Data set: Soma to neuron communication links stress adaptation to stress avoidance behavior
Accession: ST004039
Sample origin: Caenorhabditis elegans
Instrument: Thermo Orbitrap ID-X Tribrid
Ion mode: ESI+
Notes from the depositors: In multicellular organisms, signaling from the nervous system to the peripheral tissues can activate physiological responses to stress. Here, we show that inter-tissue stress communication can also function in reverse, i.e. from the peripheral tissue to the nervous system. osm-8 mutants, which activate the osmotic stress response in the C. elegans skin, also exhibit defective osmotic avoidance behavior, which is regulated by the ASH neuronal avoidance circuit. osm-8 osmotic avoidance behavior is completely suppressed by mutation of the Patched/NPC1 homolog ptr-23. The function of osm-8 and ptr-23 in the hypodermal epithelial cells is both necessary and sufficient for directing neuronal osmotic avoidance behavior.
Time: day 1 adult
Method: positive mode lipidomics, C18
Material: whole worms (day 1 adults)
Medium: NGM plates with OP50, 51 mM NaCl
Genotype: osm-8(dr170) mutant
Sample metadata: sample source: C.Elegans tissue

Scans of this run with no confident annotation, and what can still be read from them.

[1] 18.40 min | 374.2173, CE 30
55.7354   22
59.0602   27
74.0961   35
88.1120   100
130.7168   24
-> Best ion formula, uncertain: C18H32NO7+. This scan alone may not settle the call. The spectrum may be mixed.
Peak formulas, by exact mass: 74.0961 C4H12N+; 88.1120 C5H14N+

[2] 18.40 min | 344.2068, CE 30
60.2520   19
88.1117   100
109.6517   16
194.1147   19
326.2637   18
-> Best ion formula, uncertain: C17H30NO6+. Another ion of the same compound would help confirm this. The spectrum may be mixed.
Peak formulas, by exact mass: 88.1117 C5H14N+

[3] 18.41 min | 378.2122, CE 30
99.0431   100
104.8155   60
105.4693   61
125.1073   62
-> Best ion formula, uncertain: C17H32NO8+. This scan alone may not settle the call. Much of the strong signal is not assigned to this ion.

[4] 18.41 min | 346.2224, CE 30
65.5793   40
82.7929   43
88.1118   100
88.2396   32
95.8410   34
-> Best ion formula, uncertain: C17H32NO6+. This scan alone may not settle the call. Much of the strong signal is not assigned to this ion.

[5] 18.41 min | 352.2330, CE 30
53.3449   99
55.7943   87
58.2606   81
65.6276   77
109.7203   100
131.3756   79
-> Best ion formula, uncertain: C16H34NO7+. Another ion of the same compound would help confirm this. Much of the strong signal is not assigned to this ion.

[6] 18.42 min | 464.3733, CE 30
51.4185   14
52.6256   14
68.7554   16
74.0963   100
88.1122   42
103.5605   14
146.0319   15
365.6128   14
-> Best ion formula, uncertain: C28H50NO4+. The spectrum may be mixed.
Peak formulas, by exact mass: 74.0963 C4H12N+; 88.1122 C5H14N+

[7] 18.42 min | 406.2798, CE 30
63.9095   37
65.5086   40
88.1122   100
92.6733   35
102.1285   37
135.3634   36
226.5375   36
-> Best ion formula, uncertain: C20H40NO7+. Another ion of the same compound would help confirm this. Much of the strong signal is not assigned to this ion. The spectrum may be mixed.

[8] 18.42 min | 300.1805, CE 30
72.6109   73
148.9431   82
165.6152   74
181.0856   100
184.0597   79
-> Best ion formula, uncertain: C15H26NO5+. Much of the strong signal is not assigned to this ion.

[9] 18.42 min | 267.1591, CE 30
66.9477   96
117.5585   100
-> Best ion formula, uncertain: C15H23O4+. This scan alone may not settle the call. Much of the strong signal is not assigned to this ion.

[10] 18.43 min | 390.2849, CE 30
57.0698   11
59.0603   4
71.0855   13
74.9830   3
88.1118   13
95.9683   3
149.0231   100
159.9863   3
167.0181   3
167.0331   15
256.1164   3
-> Best ion formula, uncertain: C20H40NO6+. Another ion of the same compound would help confirm this. The spectrum may be mixed.
Peak formulas, by exact mass: 57.0698 C4H9+; 71.0855 C5H11+; 88.1118 C5H14N+; 149.0231 C8H5O3+; 167.0331 C8H7O4+

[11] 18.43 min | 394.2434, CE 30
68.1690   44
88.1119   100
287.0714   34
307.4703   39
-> Best ion formula, uncertain: C18H36NO8+. Another ion of the same compound would help confirm this. Much of the strong signal is not assigned to this ion. The spectrum may be mixed.

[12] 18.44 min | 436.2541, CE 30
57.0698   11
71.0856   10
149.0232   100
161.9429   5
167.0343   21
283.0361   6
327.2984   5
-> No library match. Formula: undetermined. By mass alone: 71.0856 C5H11+, 57.0698 C4H9+. The spectrum may be mixed.

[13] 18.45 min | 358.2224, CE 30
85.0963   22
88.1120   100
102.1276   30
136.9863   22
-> Best ion formula, uncertain: C18H32NO6+. Another ion of the same compound would help confirm this. The spectrum may be mixed.
Peak formulas, by exact mass: 88.1120 C5H14N+; 102.1276 C6H16N+

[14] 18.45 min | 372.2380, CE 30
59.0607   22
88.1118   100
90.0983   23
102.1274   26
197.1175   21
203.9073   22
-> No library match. Formula: undetermined. By mass alone: 102.1274 C6H16N+, 88.1118 C5H14N+, 59.0607 C2H7N2+. The spectrum may be mixed.

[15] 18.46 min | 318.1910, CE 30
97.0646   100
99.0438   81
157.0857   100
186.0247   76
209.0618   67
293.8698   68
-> Composition C15H28NO6+; not identified further. This scan alone may not settle the call.
Peak formulas, by exact mass: 97.0646 C6H9O+; 99.0438 C5H7O2+; 157.0857 C8H13O3+

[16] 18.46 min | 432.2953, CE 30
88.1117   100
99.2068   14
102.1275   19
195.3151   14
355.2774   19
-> Best ion formula, uncertain: C22H42NO7+. The spectrum may be mixed.
Possible structures for C22H38O7 [M+NH4]+ (probability): Ascorbyl palmitate, CCCCCCCCCCCCCCCC(=O)OCC(O)C1OC(=O)C(O)=C1O 30%; other 70%
Peak formulas, by exact mass: 88.1117 C5H14N+; 102.1275 C6H16N+

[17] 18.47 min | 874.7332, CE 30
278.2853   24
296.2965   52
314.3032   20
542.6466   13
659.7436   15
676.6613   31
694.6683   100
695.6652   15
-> Composition C50H100NO10+; not identified further. This scan alone may not settle the call.

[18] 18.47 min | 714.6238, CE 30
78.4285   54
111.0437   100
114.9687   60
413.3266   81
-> Ion C42H84NO7+, likely [M+NH4]+ of C42H80O7; structure open.
Possible structures for C42H80O7 [M+NH4]+ (probability): CCCCCCCCCCCCCCCCCC(=O)OCC1OCC(O)C(OC(=O)CCCCCCCCCCCCCCCCC)C1O 9%; CCCCCCCCCCCCCCCCCC(=O)OC1COC(C(O)CO)C1OC(=O)CCCCCCCCCCCCCCCCC 5%; CC(C)CCCCCCCCCCCCCCC(=O)OCC(OC(=O)CCCCCCCCCCCCCCC(C)C)C1OCC(O)C1O 4%; CCCCCCCCCCCCCCCCCC(=O)OC(CO)C1OCC(O)C1OC(=O)CCCCCCCCCCCCCCCCC 4%; other 78%
Peak formulas, by exact mass: 111.0437 C6H7O2+; 413.3266 C24H45O5+

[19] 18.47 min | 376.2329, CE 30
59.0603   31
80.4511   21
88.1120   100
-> Best ion formula, uncertain: C18H34NO7+. This scan alone may not settle the call.
Peak formulas, by exact mass: 88.1120 C5H14N+

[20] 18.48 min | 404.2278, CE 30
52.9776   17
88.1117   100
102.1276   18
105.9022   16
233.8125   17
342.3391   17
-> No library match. Formula: undetermined. By mass alone: 102.1276 C6H16N+, 88.1117 C5H14N+. The spectrum may be mixed.

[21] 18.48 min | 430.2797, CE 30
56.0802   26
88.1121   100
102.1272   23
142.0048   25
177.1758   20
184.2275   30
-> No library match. Formula: undetermined. By mass alone: 102.1272 C6H16N+, 88.1121 C5H14N+. The spectrum may be mixed.

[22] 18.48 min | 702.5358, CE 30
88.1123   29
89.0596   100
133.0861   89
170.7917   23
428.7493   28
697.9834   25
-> Best ion formula, uncertain: C35H76NO12+.
Peak formulas, by exact mass: 89.0596 C4H9O2+; 133.0861 C6H13O3+

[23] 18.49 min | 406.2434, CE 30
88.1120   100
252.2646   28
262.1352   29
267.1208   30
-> Best ion formula, uncertain: C19H36NO8+. Another ion of the same compound would help confirm this.
Peak formulas, by exact mass: 88.1120 C5H14N+

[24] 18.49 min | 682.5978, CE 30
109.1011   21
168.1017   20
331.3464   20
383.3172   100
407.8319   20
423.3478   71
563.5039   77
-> Composition C41H80NO6+; not identified further.

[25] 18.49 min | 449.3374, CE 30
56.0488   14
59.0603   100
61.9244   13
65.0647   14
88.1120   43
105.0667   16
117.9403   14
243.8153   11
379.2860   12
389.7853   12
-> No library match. Candidate ion formulas, none certain: C26H45N2O4+ (44% of fragment height). By mass alone: 88.1120 C5H14N+, 59.0603 C2H7N2+. The spectrum may be mixed.

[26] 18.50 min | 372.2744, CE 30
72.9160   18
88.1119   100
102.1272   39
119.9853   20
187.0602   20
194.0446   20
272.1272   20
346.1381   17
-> Composition C20H38NO5+; not identified further. This scan alone may not settle the call. The spectrum may be mixed.
Peak formulas, by exact mass: 88.1119 C5H14N+; 102.1272 C6H16N+; 187.0602 C8H11O5+

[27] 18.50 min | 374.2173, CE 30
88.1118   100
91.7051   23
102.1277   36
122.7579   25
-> Best ion formula, uncertain: C18H32NO7+. This scan alone may not settle the call. The spectrum may be mixed.
Peak formulas, by exact mass: 88.1118 C5H14N+; 102.1277 C6H16N+

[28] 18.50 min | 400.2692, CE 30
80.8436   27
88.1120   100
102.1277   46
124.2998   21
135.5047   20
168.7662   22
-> Best ion formula, uncertain: C21H38NO6+. Another ion of the same compound would help confirm this. The spectrum may be mixed.
Peak formulas, by exact mass: 88.1120 C5H14N+; 102.1277 C6H16N+

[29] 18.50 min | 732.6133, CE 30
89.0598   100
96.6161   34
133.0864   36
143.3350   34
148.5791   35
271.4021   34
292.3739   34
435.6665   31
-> Best ion formula, uncertain: C45H82NO6+. This scan alone may not settle the call. Much of the strong signal is not assigned to this ion.
